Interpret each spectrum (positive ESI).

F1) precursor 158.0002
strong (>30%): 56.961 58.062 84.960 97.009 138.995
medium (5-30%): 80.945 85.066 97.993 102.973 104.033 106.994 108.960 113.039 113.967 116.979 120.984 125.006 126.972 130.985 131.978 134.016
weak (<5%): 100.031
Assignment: Likely calcium adduct ion: CaC4H5N3Na+. Eluted at 0.1 min.

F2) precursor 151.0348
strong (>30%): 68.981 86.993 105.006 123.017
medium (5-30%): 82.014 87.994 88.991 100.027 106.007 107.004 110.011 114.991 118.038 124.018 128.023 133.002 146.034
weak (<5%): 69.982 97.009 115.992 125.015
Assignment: Likely magnesium adduct ion: MgC5H7N2O2+. A better scan would help confirm this. Eluted at 0.6 min.

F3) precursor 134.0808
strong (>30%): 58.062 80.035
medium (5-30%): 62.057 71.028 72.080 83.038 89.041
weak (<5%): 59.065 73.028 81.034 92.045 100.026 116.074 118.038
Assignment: Best ion formula, uncertain: C5H12NO3+. The call may need more than this one scan. Some main peaks are unassigned, so the spectrum may be mixed. Eluted at 0.7 min.

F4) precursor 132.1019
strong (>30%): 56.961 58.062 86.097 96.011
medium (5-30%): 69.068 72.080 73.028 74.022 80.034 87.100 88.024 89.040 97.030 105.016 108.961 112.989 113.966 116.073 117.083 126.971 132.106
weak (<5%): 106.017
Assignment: Ion C6H14NO2+, likely [M+H]+ of C6H13NO2; structure open. Some main peaks are unassigned, so the spectrum may be mixed. Eluted at 0.9 min.

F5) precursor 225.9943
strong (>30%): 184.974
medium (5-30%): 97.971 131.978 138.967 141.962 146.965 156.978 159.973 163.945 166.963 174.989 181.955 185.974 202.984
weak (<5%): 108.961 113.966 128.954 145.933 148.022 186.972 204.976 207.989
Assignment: Likely inorganic or metal-containing ion. Eluted at 1.7 min.

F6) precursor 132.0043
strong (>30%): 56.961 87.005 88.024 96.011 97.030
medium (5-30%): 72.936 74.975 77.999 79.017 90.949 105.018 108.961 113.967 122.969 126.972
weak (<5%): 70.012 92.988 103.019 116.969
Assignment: Low-mass fragments fit 79.017 C5H3O+. No confident formula. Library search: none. Eluted at 1.8 min.

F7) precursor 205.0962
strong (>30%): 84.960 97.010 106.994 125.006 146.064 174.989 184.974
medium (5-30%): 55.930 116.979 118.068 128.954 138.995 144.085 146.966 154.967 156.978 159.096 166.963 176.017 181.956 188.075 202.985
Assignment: Composition C11H13N2O2+; not identified further. A better scan would help confirm this. Some main peaks are unassigned, so the spectrum may be mixed. Eluted at 2.0 min.

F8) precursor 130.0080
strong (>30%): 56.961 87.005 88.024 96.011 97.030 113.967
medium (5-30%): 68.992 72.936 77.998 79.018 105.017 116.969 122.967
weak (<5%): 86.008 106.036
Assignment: No confident formula. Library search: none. Eluted at 2.1 min.

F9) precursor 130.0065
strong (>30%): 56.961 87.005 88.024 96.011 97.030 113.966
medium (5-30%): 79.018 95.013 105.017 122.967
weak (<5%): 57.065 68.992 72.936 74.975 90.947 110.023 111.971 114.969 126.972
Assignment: Low-mass fragments fit 79.018 C5H3O+. No confident formula. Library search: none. Eluted at 2.2 min.

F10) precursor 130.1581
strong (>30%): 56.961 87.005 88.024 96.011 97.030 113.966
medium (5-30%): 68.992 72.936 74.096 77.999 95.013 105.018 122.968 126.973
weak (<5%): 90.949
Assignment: Best ion formula, uncertain: C8H20N+. The call may need more than this one scan. Some main peaks are unassigned, so the spectrum may be mixed. Eluted at 2.6 min.

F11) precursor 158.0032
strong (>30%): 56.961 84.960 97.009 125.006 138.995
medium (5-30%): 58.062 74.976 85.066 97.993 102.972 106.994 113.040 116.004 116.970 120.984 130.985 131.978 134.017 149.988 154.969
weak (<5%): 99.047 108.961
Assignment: Likely calcium adduct ion: CaC8H6O+. Eluted at 2.6 min.

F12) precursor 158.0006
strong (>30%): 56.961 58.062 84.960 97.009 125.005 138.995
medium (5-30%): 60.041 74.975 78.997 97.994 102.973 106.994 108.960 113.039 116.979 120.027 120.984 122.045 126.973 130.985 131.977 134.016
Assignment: Likely calcium adduct ion: CaC6H7ONa+. A better scan would help confirm this. Eluted at 2.8 min.

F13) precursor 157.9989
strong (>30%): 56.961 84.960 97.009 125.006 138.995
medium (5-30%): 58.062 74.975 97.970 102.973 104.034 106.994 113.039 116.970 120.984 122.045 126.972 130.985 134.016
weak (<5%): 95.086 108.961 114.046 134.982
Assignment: Likely calcium adduct ion: CaC4H5N3Na+. Eluted at 3.0 min.

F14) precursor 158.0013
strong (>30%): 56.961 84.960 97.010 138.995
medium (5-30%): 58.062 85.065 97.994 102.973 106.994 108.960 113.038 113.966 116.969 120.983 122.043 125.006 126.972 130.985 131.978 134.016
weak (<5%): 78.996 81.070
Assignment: Likely calcium adduct ion: CaC6H7ONa+. A better scan would help confirm this. Eluted at 3.2 min.

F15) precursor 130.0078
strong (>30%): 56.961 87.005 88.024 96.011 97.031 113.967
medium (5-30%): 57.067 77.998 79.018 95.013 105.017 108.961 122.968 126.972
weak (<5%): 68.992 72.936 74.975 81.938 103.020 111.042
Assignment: No confident formula. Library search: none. Eluted at 3.8 min.

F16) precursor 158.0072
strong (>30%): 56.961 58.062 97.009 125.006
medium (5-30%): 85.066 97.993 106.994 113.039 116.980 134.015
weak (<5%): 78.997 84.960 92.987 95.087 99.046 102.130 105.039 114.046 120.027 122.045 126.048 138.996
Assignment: No confident formula. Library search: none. Eluted at 5.5 min.

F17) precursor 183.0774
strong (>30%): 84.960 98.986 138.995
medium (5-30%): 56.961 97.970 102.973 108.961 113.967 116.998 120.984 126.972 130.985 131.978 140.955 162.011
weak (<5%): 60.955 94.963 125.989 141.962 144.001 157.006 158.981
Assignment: Ion C6H16O4P+, likely [M+H]+ of C6H15O4P; structure open. Some main peaks are unassigned, so the spectrum may be mixed. Eluted at 5.8 min.

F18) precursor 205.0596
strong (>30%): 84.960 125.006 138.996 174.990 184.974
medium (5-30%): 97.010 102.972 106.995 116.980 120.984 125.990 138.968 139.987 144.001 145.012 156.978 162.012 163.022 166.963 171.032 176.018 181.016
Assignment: Best ion formula, uncertain: C6H15NaO4P+. This ion alone may not settle the call. Some main peaks are unassigned, so the spectrum may be mixed. Eluted at 5.9 min.

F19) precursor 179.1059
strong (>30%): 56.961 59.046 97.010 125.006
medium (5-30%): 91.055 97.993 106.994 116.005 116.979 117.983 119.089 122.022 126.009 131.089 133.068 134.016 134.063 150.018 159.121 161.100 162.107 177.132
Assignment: Ion C11H15O2+, likely [M+H]+ of C11H14O2; structure open. Some main peaks are unassigned, so the spectrum may be mixed. Eluted at 6.0 min.

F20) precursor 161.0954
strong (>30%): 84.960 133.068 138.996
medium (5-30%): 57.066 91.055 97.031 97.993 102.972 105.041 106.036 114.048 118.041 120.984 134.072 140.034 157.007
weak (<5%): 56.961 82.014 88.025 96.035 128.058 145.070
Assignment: Best ion formula, uncertain: C11H13O+. A better scan would help confirm this. Some main peaks are unassigned, so the spectrum may be mixed. Eluted at 6.0 min.

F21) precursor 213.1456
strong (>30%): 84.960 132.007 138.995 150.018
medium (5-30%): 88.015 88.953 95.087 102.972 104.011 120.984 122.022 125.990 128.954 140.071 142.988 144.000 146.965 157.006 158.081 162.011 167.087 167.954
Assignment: Best ion formula, uncertain: C12H21O3+. The call may need more than this one scan. Some main peaks are unassigned, so the spectrum may be mixed. Eluted at 6.6 min.

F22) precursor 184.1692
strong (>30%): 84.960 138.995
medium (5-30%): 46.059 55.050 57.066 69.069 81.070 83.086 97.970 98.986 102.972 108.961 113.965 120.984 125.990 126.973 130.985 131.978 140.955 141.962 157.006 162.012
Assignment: Low-mass fragments fit 83.086 C6H11+, 81.070 C6H9+. No confident formula. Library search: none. Eluted at 6.8 min.

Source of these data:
Source: Taonia atomaria
Mass spectrometer: LCMS-qTOF
Preparation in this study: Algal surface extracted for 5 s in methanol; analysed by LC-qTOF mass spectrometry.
Sample metadata: extract: methanol, 5 s surface dip; material: algal surface extract
Study: Taonia atomaria EMPREINTES project
